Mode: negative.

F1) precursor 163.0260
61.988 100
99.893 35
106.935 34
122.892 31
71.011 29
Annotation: Tentative composition C6H3N4O2-. The spectrum may be mixed. RT 22.9 min. CE 53.

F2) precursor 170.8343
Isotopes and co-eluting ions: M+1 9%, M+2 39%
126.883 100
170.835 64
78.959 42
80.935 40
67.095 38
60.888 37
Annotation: Likely inorganic or metal-containing ion. RT 24.5 min. CE 53.

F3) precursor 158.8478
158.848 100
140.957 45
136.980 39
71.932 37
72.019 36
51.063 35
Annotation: Likely inorganic or metal-containing ion. RT 22.3 min. CE 53.

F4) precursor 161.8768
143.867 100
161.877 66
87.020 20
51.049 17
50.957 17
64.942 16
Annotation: Likely inorganic or metal-containing ion. RT 22.5 min. CE 53.

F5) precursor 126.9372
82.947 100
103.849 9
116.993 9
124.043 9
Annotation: Likely inorganic or metal-containing ion. RT 22.6 min. CE 53.

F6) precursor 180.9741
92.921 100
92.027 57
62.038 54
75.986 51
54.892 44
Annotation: Likely inorganic or metal-containing ion. The spectrum may be mixed. RT 22.8 min. CE 53.

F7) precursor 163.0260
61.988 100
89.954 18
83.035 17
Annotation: Tentative composition C6H3N4O2-. The spectrum may be mixed. RT 23.3 min. CE 53.

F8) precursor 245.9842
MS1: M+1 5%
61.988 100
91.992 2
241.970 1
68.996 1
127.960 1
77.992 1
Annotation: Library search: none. Formula candidates: C4H9NO7PS- (score 0.34, explains 62%). RT 24.3 min. CE 53.

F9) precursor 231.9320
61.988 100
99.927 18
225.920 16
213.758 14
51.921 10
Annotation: Likely inorganic or metal-containing ion. RT 23.2 min. CE 53.

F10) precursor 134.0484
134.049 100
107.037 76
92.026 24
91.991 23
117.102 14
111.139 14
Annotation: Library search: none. No formula scored well. Mass differences fit HCN to 107.037. Low-mass fragments fit 92.026 C4H2N3-. RT 23.4 min. CE 53.

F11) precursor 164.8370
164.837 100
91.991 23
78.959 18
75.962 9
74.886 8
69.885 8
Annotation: Likely inorganic or metal-containing ion. RT 23.4 min. CE 53.

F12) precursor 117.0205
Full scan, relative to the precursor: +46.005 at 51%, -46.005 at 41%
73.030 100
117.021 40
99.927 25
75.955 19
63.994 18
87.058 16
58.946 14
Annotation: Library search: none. No formula scored well. Mass differences fit CO2 to 73.030. Low-mass fragments fit 73.030 C3H5O2-. RT 22.3 min. CE 53.

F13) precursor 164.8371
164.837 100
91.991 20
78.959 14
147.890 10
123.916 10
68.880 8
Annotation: Likely inorganic or metal-containing ion. RT 22.2 min. CE 53.

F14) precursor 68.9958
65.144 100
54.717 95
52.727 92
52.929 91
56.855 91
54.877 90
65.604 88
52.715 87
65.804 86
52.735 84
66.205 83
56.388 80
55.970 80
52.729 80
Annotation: Likely inorganic or metal-containing ion. RT 22.3 min. CE 53.

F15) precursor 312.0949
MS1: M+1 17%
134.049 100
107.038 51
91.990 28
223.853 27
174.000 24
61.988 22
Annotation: Tentative composition C11H14N5O6-. RT 24.1 min. CE 53.
Peaks: m/z 107.038 C6H5NO-•; m/z 134.049 C7H6N2O-•

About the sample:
Organism: Mus musculus
Instrument: Thermo Q Exactive Orbitrap
Time: 4 h after injection
Material: duodenum intestinal content
Treatment: vehicle (saline)
Sample metadata: treatment group: Vehicle; chromatography: HILIC; Merck SeQuant ZIC-HILIC (150 x 2.1 mm, 5 µm); sample source: Intestinal content
Study: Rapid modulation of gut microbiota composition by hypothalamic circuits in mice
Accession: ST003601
